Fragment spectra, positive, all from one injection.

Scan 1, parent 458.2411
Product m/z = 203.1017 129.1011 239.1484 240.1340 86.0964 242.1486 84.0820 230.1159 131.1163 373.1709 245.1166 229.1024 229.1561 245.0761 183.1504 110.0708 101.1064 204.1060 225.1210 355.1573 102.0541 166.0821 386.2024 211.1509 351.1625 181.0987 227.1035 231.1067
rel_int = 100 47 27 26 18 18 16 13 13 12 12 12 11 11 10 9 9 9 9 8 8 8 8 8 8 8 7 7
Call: Fragments with one fitting formula: 102.0541 C4H8NO2+, 101.1064 C5H13N2+, 86.0964 C5H12N+, 84.0820 C5H10N+. Often a marker: 86.0964 (leucine or isoleucine immonium), 84.0820 (lysine or pipecolate immonium); isomers are possible. No confident formula. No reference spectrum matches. Observed at 2.2 min.

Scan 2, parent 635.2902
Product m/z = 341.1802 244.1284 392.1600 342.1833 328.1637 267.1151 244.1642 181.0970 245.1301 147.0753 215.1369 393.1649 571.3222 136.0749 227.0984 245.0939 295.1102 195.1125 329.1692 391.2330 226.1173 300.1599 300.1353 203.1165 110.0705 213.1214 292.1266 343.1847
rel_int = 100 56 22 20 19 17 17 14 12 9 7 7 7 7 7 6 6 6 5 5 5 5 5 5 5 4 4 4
ion = - [C10H18N3O4+] - - - - [C11H22N3O3+] [C9H13N2O2+] - - - - [C29H43N6O6+ (loss of O2S)] [C8H10NO+] - - - [C10H15N2O2+] - - - - - - [C5H8N3+] - - -
Call: Ion C29H43N6O8S+, likely [M+H]+ of C29H42N6O8S; structure open. A better scan would help confirm this. Observed at 2.3 min.

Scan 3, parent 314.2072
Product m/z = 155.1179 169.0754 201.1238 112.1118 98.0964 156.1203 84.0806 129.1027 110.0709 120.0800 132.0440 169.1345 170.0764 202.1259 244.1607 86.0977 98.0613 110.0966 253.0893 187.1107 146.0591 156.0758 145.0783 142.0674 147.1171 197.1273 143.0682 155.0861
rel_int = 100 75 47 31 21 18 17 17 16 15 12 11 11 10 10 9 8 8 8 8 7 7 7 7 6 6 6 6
ion = [C8H15N2O+] [C11H9N2+] [C9H17N2O3+] [C7H14N+] [C6H12N+] - [C5H10N+] [C6H13N2O+] [C5H8N3+] [C8H10N+] [C8H6NO+] [C9H17N2O+] - - - [C5H12N+] [C5H8NO+] [C7H12N+] - [C13H15O+] [C9H8NO+] [C6H10N3O2+] - - [C11H15+] [C10H17N2O2+] - [C12H11+]
Call: Ion formula probably C15H28N3O4+. Observed at 2.7 min.

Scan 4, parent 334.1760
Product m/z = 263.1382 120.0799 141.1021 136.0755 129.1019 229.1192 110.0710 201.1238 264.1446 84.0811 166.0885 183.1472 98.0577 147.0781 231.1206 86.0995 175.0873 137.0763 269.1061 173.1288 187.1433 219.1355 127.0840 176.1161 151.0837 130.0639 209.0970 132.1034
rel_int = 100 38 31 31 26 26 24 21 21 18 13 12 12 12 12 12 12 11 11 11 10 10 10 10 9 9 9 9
ion = [C14H19N2O3+ (loss of C3H5NO)] [C8H10N+] [C7H13N2O+] [C8H10NO+] [C6H13N2O+] [C10H17N2O4+] [C5H8N3+] [C9H17N2O3+] - [C5H10N+] - [C10H19N2O+] - [C5H11N2O3+] - - [C10H11N2O+] - - [C8H17N2O2+] [C9H19N2O2+] [C9H19N2O4+] - - - [C9H8N+] [C15H13O+] [C6H14NO2+]
Call: Tentatively Ala-Pro-Phe, CC(N)C(=O)N1CCCC1C(=O)NC(Cc1ccccc1)C(=O)O or a related isomer (C17H23N3O4, [M+H]+). A better scan would help confirm this. Observed at 2.7 min.
Chance of each structure for C17H23N3O4 [M+H]+: Ala-Pro-Phe, CC(N)C(=O)N1CCCC1C(=O)NC(Cc1ccccc1)C(=O)O (36%); other (64%)

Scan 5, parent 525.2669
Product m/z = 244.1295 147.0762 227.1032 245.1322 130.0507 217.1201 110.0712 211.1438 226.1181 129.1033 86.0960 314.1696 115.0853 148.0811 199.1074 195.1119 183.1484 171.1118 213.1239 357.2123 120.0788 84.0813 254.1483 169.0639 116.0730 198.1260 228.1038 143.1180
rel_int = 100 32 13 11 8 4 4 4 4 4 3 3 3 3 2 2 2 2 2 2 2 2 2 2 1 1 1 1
ion = [C10H18N3O4+] [C5H11N2O3+] - - [C5H8NO3+] - [C5H8N3+] - - - - - - - - - - - - - - - - - - - - -
Call: Ion C23H37N6O8+, likely [M+H]+ of C23H36N6O8; structure open. Observed at 2.8 min.
Chance of each structure for C23H36N6O8 [M+H]+: CC(C)CC(NC(=O)CNC(=O)C1CCC(=O)N1)C(=O)N1CCCC1C(=O)NC(CCC(N)=O)C(=O)O (in silico) (6%); CCC(C)C(NC(=O)CNC(=O)C1CCC(=O)N1)C(=O)N1CCCC1C(=O)NC(CCC(N)=O)C(=O)O (in silico) (4%); other (90%)

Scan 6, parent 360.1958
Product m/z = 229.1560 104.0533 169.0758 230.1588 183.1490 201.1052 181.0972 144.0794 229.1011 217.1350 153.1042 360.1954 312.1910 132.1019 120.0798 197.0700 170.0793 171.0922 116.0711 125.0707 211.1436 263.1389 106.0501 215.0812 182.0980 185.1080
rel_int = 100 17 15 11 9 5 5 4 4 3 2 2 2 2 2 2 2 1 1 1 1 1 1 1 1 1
ion = [C11H21N2O3+] [C4H10NS+] [C11H9N2+] - [C10H19N2O+] [C9H17N2OS+] [C9H13N2O2+] - - - - [C16H30N3O4S+ (precursor)] - - - - - - - - - - - - - -
Call: Ion C16H30N3O4S+, likely [M+H]+ of C16H29N3O4S; structure open. Observed at 2.9 min.
Chance of each structure for C16H29N3O4S [M+H]+: Met-Pro-Ile, CCC(C)C(NC(=O)C1CCCN1C(=O)C(N)CCSC)C(=O)O (26%); Met-Pro-Leu, CSCCC(N)C(=O)N1CCCC1C(=O)NC(CC(C)C)C(=O)O (21%); other (53%)

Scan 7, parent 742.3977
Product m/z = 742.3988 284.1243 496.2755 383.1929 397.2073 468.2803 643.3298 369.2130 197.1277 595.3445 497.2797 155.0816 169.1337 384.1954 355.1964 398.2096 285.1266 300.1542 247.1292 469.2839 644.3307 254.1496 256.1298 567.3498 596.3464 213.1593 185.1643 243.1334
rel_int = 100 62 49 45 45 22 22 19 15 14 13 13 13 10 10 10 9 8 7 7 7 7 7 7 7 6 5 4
ion = [C33H56N7O12+ (precursor)] - - - - - [C28H47N6O11+ (loss of C5H9NO)] - [C10H17N2O2+] - - [C7H11N2O2+] [C9H17N2O+] - - - - - - - - [C12H20N3O3+] - - - [C11H21N2O2+] [C10H21N2O+] -
Call: Tentatively CCC(C)C(NC(=O)C(CCC(=O)O)NC(=O)CNC(=O)C1CCCN1C(=O)C(N)C(C)C)C(=O)NC(C(=O)NC(CCC(=O)O)C(=O)O)C(C)C or a related isomer (C33H55N7O12, [M+H]+). Observed at 3.0 min.
Chance of each structure for C33H55N7O12 [M+H]+: CCC(C)C(NC(=O)C(CCC(=O)O)NC(=O)CNC(=O)C1CCCN1C(=O)C(N)C(C)C)C(=O)NC(C(=O)NC(CCC(=O)O)C(=O)O)C(C)C (62%); CC(C)CC(NC(=O)C(CCC(=O)O)NC(=O)CNC(=O)C1CCCN1C(=O)C(N)C(C)C)C(=O)NC(C(=O)NC(CCC(=O)O)C(=O)O)C(C)C (in silico) (3%); other (35%)

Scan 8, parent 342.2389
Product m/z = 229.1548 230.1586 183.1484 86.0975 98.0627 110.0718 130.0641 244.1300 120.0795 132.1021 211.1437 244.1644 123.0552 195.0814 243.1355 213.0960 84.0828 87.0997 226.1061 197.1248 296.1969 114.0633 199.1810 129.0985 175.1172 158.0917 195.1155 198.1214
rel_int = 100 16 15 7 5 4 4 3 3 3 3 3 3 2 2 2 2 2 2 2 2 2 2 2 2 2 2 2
ion = [C11H21N2O3+] - [C10H19N2O+] [C5H12N+] - [C5H8N3+] - - - - - - - - - - - - - - - - - - - - - -
Call: [M+H]+ of C17H31N3O4; probably diprotin A, CCC(C)C(N)C(=O)N1CCCC1C(=O)NC(C(=O)O)C(C)CC or a near isomer. Observed at 3.1 min.
Chance of each structure for C17H31N3O4 [M+H]+: diprotin A, CCC(C)C(N)C(=O)N1CCCC1C(=O)NC(C(=O)O)C(C)CC (38%); Ile-Pro-Leu, CCC(C)C(N)C(=O)N1CCCC1C(=O)NC(CC(C)C)C(=O)O (6%); Leu-Pro-Ile, CCC(C)C(NC(=O)C1CCCN1C(=O)C(N)CC(C)C)C(=O)O (5%); other (51%)

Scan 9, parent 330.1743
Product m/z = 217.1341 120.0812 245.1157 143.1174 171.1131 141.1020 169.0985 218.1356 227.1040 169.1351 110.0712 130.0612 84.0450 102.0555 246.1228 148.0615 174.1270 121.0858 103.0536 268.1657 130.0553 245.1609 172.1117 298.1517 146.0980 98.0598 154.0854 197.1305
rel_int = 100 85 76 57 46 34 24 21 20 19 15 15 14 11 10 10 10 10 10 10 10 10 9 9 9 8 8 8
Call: Fragments with one fitting formula: 102.0555 C4H8NO2+, 84.0450 C4H6NO+. No confident formula. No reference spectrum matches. Observed at 3.2 min.

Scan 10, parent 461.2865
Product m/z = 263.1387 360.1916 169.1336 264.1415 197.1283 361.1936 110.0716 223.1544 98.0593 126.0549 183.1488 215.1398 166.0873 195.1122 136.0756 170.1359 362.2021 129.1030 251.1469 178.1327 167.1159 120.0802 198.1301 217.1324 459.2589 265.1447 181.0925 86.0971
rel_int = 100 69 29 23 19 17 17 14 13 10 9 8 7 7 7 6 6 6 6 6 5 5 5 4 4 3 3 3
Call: Ranked ion formulas (unconfirmed): C22H41N2O8+ 0.12. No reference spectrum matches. Observed at 3.3 min.

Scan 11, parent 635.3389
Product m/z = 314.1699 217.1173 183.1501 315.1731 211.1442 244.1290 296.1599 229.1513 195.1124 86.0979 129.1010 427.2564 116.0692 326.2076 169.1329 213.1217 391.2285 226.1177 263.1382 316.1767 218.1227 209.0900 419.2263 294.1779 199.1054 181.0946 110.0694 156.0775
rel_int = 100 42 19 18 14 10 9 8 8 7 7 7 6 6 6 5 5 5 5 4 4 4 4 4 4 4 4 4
ion = - - [C10H19N2O+] - [C11H19N2O2+] [C10H18N3O4+] - - [C10H15N2O2+] [C5H12N+] - - - [C16H28N3O4+] [C9H17N2O+] - - [C10H16N3O3+] - - - - - - [C4H15N4O5+] - - -
Call: Ion C30H47N6O9+, likely [M+H]+ of C30H46N6O9; structure open. Observed at 3.4 min.
Chance of each structure for C30H46N6O9 [M+H]+: CC(C)CC(NC(=O)C1CCCN1C(=O)C1CCC(=O)N1)C(=O)N1CCCC1C(=O)N1CCCC1C(=O)NC(C(=O)O)C(C)O (in silico) (13%); CCC(C)C(NC(=O)C1CCCN1C(=O)C1CCC(=O)N1)C(=O)N1CCCC1C(=O)N1CCCC1C(=O)NC(C(=O)O)C(C)O (in silico) (3%); other (84%)

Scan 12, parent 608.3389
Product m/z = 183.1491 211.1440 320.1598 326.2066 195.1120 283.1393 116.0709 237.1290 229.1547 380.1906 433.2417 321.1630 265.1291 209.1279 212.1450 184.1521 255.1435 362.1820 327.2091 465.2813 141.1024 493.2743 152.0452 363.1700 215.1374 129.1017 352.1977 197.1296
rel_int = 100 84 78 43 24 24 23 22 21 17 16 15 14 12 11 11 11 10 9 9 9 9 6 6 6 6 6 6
ion = [C10H19N2O+] [C11H19N2O2+] - - [C10H15N2O2+] - [C5H10NO2+] - [C11H21N2O3+] - - - - [C11H17N2O2+] - - - - - - [C7H13N2O+] - [C6H6N3O2+] [C17H23N4O5+] - [C6H13N2O+] - [C10H17N2O2+]
Call: Ion C28H46N7O8+, likely [M+H]+ of C28H45N7O8; structure open. Observed at 3.6 min.

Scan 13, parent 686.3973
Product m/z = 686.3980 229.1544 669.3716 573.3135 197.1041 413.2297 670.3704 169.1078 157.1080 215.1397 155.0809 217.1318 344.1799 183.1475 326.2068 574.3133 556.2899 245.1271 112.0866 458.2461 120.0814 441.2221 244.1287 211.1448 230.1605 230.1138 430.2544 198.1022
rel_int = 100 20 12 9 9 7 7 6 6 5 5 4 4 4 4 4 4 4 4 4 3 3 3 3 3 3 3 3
ion = [C33H52N9O7+ (precursor)] - [C33H49N8O7+ (loss of NH3)] - - - [C32H48N9O7+ (loss of CH4)] [C7H13N4O+] [C6H13N4O+] [C10H19N2O3+] [C7H11N2O2+] - - - - - - - [C5H10N3+] - [C8H10N+] - - [C11H19N2O2+] - - - [C12H12N3+]
Call: Tentatively CCC(C)C(NC(=O)C1CCCN1C(=O)C(Cc1ccccc1)NC(=O)C1CCCN1C(=O)CNC(=O)C(N)CCCNC(=N)N)C(=O)O or a related isomer (C33H51N9O7, [M+H]+). Likely class: Polypeptides. Observed at 3.6 min.
Chance of each structure for C33H51N9O7 [M+H]+: CCC(C)C(NC(=O)C1CCCN1C(=O)C(Cc1ccccc1)NC(=O)C1CCCN1C(=O)CNC(=O)C(N)CCCNC(=N)N)C(=O)O (61%); CC(C)CC(NC(=O)C1CCCN1C(=O)C(Cc1ccccc1)NC(=O)C1CCCN1C(=O)CNC(=O)C(N)CCCNC(=N)N)C(=O)O (in silico) (3%); other (36%)

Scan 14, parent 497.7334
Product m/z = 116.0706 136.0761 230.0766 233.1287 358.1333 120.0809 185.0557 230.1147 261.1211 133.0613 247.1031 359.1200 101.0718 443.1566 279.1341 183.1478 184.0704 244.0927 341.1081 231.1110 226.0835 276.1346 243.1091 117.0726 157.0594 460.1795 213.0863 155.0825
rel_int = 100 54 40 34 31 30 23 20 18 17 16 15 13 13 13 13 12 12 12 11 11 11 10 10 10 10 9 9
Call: Fragments with one fitting formula: 116.0706 C5H10NO2+, 101.0718 C4H9N2O+. No confident formula. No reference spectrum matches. Observed at 3.8 min.

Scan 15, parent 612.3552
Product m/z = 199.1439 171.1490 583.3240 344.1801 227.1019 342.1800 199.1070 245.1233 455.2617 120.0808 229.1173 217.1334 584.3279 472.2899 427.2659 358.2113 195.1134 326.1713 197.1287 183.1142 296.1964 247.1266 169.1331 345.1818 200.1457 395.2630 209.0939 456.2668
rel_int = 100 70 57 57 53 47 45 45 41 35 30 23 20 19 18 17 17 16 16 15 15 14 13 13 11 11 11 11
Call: No confident formula. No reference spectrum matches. Observed at 4.3 min.

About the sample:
Source given for the study: environmental samples
MS platform: maXis
Preparation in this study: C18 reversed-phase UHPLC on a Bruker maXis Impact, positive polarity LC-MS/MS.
Sample metadata: material: bacterial isolate; setting: cave
Data set: Cave Bacteria Metabolic Profiling
